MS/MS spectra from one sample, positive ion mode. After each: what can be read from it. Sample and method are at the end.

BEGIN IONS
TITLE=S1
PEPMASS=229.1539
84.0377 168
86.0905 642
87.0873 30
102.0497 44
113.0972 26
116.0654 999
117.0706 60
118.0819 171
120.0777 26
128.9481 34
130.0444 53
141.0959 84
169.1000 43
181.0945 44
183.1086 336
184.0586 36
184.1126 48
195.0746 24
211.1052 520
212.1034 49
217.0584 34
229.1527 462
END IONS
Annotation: Composition C11H21N2O3+; not identified further. A better scan would help confirm this. Some main peaks are unassigned, so the spectrum may be mixed. RT 0.9 min.

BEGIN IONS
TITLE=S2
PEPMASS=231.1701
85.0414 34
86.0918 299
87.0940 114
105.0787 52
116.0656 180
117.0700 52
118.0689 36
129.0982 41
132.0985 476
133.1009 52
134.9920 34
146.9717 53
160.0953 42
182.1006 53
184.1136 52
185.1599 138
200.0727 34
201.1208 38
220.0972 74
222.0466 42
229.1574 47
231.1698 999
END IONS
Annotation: Composition C11H23N2O3+; not identified further. A better scan would help confirm this. Some main peaks are unassigned, so the spectrum may be mixed. RT 1.0 min.

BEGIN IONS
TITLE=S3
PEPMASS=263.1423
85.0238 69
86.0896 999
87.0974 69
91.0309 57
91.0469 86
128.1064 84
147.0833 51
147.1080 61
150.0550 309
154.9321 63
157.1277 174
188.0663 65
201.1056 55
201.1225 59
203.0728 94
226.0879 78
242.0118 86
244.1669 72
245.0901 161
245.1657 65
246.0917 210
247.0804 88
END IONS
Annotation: Ion formula probably C11H23N2O3S+. A better scan would help confirm this. Some main peaks are unassigned, so the spectrum may be mixed. RT 1.1 min.

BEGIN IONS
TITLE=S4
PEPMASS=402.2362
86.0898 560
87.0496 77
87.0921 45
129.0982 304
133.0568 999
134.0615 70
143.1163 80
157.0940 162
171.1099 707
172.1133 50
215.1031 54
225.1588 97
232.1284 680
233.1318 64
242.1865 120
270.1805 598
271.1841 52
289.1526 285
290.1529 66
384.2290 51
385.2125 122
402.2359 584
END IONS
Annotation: C17H32N5O6+; most likely C17H31N5O6 as [M+H]+. No structure assigned. (p = 0.80). RT 1.0 min.
Fragment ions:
  402.2359 C17H32N5O6+ precursor
  289.1526 C16H21N2O3+ (CH11N3O3 lost)
  270.1805 C13H24N3O3+ (C4H8N2O3 lost)
  242.1865 C12H24N3O2+ (C5H8N2O4 lost)
  232.1284 C9H18N3O4+ (C8H14N2O2 lost)
  225.1588 C12H21N2O2+ (C5H11N3O4 lost)
  215.1031 C9H15N2O4+ (C8H17N3O2 lost)

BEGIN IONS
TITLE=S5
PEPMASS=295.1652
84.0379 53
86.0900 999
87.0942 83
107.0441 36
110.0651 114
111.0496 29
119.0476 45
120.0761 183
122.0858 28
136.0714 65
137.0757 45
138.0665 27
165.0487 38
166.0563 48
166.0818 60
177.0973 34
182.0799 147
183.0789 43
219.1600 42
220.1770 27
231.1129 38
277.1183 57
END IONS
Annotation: Composition C15H23N2O4+; not identified further. Some main peaks are unassigned, so the spectrum may be mixed. RT 0.9 min.

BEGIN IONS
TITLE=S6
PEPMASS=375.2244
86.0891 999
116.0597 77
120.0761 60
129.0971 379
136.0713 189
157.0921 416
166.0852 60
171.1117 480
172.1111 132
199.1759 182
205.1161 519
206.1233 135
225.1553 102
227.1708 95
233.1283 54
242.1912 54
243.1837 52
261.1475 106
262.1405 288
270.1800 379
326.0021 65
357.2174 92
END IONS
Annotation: C16H31N4O6+; most likely C16H30N4O6 as [M+H]+. No structure assigned. Class: Polypeptides. A better scan would help confirm this. (p = 0.88). RT 1.1 min.
Fragment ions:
  270.1800 C13H24N3O3+ (C3H7NO3 lost)
  261.1475 C14H19N3O2+•
  233.1283 C13H17N2O2+ (C3H14N2O4 lost)
  225.1553 C7H21N4O4+ (C9H10O2 lost)
  205.1161 C8H17N2O4+ (C8H14N2O2 lost)
  172.1111 C12H14N+
  171.1117 C8H15N2O2+
  166.0852 C9H12NO2+
  136.0713 C3H10N3O3+
  120.0761 C3H10N3O2+

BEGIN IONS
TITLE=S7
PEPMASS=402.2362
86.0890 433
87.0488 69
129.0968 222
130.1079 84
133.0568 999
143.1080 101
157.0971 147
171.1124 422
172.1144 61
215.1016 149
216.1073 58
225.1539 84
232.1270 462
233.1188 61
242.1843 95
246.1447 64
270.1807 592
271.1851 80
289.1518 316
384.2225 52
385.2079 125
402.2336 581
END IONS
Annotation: C17H32N5O6+; most likely C17H31N5O6 as [M+H]+. No structure assigned. (p = 0.78). RT 1.0 min.
Fragment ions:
  402.2336 C17H32N5O6+ precursor
  385.2079 C17H29N4O6+ (NH3 lost)
  384.2225 C17H30N5O5+ (H2O lost)
  270.1807 C13H24N3O3+ (C4H8N2O3 lost)
  246.1447 C10H20N3O4+ (C7H12N2O2 lost)
  242.1843 C12H24N3O2+ (C5H8N2O4 lost)
  232.1270 C9H18N3O4+ (C8H14N2O2 lost)
  225.1539 C7H21N4O4+ (C10H11NO2 lost)
  215.1016 C9H15N2O4+ (C8H17N3O2 lost)
  171.1124 C8H15N2O2+
  157.0971 C7H13N2O2+

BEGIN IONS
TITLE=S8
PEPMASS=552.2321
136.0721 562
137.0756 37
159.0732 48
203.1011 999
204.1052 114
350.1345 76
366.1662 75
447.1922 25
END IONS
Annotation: [M+H]+ of C24H33N5O10; a weak lead is CC(NC(=O)C(N)CC(=O)O)C(=O)NC(Cc1ccc(O)cc1)C(=O)N1CCCC1C(=O)NC(CO)C(=O)O or something close to it. Class: Polypeptides. (p = 0.55). RT 0.9 min.
Structure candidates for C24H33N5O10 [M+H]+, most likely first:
  CC(NC(=O)C(N)CC(=O)O)C(=O)NC(Cc1ccc(O)cc1)C(=O)N1CCCC1C(=O)NC(CO)C(=O)O (0.55)
  none of these (0.45)
Fragment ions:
  350.1345 C16H20N3O6+
  203.1011 C8H15N2O4+
  136.0721 C3H10N3O3+

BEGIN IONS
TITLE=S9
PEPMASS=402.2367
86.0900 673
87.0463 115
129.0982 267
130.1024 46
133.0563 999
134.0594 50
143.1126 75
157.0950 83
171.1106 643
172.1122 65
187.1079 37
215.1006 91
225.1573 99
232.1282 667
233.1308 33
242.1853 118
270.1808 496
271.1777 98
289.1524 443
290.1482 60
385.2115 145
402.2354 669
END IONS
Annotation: C17H32N5O6+; most likely C17H31N5O6 as [M+H]+. No structure assigned. (p = 0.80). RT 1.0 min.
Fragment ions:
  402.2354 C17H32N5O6+ precursor
  290.1482 C15H20N3O3+ (C2H12N2O3 lost)
  270.1808 C13H24N3O3+ (C4H8N2O3 lost)
  242.1853 C12H24N3O2+ (C5H8N2O4 lost)
  232.1282 C9H18N3O4+ (C8H14N2O2 lost)

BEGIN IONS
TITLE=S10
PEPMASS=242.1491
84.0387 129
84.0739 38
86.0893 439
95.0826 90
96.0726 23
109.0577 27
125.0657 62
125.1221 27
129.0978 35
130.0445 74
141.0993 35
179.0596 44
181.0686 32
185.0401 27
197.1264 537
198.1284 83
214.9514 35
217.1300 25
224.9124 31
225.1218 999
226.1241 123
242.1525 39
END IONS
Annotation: C11H20N3O3+; most likely C11H19N3O3 as [M+H]+. No structure assigned. A better scan would help confirm this. (p = 0.77). RT 1.1 min.
Fragment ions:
  225.1218 C11H17N2O3+ (NH3 lost)
  197.1264 C10H17N2O2+ (CH3NO lost)

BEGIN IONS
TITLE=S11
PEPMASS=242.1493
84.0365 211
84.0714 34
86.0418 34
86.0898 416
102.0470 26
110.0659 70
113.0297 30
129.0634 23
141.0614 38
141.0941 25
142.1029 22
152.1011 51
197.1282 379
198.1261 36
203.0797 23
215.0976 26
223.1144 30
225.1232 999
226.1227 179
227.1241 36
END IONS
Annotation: [M+H]+ of C11H19N3O3; a weak lead is CC(C)CC1NC(=O)C(CCC(N)=O)NC1=O or something close to it. Class: Carboxylic acids and derivatives. A better scan would help confirm this. (p = 0.63). RT 1.1 min.
Structure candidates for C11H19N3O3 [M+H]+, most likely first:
  CC(C)CC1NC(=O)C(CCC(N)=O)NC1=O (0.63)
  none of these (0.37)
Fragment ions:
  225.1232 C11H17N2O3+ (NH3 lost)
  197.1282 C10H17N2O2+ (CH3NO lost)

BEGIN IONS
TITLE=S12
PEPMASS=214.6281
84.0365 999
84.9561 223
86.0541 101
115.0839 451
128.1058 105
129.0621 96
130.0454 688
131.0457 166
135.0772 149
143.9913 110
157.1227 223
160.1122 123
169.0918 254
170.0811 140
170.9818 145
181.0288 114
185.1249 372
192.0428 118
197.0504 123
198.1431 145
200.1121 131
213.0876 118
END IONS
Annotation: Unknown. RT 1.0 min.

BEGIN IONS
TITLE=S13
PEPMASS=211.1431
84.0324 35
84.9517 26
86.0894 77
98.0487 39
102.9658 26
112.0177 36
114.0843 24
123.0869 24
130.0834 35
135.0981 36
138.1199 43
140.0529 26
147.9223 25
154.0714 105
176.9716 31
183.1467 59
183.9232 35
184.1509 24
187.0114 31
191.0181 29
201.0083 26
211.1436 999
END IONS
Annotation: Ion formula probably C11H19N2O2+. A better scan would help confirm this. RT 1.0 min.

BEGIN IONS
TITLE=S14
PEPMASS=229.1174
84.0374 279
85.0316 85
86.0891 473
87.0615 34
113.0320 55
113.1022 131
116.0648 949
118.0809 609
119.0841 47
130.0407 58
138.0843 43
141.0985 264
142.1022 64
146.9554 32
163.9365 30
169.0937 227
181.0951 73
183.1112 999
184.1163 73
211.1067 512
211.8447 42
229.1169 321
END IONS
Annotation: Composition C10H17N2O4+; not identified further. A better scan would help confirm this. Some main peaks are unassigned, so the spectrum may be mixed. RT 0.9 min.

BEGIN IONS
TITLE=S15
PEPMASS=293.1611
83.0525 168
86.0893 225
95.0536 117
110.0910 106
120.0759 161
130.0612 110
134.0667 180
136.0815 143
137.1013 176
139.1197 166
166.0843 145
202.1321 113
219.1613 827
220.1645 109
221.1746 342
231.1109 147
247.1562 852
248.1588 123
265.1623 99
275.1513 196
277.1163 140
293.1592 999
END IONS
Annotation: Composition C14H21N4O3+; not identified further. A better scan would help confirm this. RT 0.9 min.

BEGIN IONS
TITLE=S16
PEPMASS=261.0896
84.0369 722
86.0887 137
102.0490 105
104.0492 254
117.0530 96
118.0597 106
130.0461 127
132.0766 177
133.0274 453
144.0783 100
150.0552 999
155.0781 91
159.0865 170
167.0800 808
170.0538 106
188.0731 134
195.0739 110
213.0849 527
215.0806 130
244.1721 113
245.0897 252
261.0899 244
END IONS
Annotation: Precursor loses CH4S to 213.0849. By mass alone: 104.0492 C7H6N+. RT 0.9 min.

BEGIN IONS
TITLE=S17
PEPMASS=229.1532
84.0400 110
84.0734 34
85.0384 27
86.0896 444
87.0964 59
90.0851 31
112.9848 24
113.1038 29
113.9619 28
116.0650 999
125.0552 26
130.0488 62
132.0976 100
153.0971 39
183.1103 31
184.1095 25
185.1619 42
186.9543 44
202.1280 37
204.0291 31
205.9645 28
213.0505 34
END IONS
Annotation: Ion formula probably C11H21N2O3+. A better scan would help confirm this. Some main peaks are unassigned, so the spectrum may be mixed. RT 1.0 min.

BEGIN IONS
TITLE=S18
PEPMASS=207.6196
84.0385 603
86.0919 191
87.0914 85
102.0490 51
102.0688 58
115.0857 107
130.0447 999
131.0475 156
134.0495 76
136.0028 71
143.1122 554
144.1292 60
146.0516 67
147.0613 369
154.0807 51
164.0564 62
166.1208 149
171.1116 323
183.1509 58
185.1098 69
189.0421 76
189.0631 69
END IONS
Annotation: Unknown. RT 1.1 min.

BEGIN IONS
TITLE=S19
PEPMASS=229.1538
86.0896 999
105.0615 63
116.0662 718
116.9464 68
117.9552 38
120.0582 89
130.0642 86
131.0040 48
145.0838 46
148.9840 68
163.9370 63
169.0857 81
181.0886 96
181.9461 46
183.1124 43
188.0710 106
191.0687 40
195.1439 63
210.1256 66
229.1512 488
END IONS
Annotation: Composition C11H21N2O3+; not identified further. A better scan would help confirm this. Some main peaks are unassigned, so the spectrum may be mixed. RT 1.0 min.

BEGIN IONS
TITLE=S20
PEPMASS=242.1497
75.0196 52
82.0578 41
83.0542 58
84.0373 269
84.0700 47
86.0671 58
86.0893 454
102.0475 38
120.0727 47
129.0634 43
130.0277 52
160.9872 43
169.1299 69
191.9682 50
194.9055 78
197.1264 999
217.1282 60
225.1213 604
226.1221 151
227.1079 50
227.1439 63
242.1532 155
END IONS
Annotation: C11H20N3O3+; most likely C11H19N3O3 as [M+H]+. No structure assigned. (p = 0.72). RT 1.0 min.
Fragment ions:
  225.1213 C11H17N2O3+ (NH3 lost)
  197.1264 C10H17N2O2+ (CH3NO lost)

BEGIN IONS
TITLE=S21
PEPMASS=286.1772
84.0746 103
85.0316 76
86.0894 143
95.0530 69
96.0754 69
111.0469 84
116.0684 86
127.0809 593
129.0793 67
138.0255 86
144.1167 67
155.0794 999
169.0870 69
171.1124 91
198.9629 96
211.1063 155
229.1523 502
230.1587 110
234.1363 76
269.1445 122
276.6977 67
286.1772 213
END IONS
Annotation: Composition C13H24N3O4+; not identified further. A better scan would help confirm this. Some main peaks are unassigned, so the spectrum may be mixed. RT 0.9 min.

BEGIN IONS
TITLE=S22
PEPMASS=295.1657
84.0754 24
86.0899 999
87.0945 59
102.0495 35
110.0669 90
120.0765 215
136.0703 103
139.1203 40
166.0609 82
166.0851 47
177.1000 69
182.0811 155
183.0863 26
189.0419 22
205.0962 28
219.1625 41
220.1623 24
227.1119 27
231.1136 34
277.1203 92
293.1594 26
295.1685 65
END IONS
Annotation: C15H23N2O4+; most likely C15H22N2O4 as [M+H]+. No structure assigned. Some main peaks are unassigned, so the spectrum may be mixed. RT 0.9 min.

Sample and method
Source given for the study: Homo sapiens
Mass spectrometer: maXis
Preparation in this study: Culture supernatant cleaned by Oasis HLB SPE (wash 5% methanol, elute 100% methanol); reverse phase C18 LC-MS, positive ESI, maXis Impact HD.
Medium: tryptic soy broth
Method: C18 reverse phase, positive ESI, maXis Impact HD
Extract: SPE, 100% methanol elution
Setting: aerobic
Strain: Neisseria sp. F0314
Material: culture supernatant
Project: HMP cultures full set
Tags: bacteria, cultures, gut
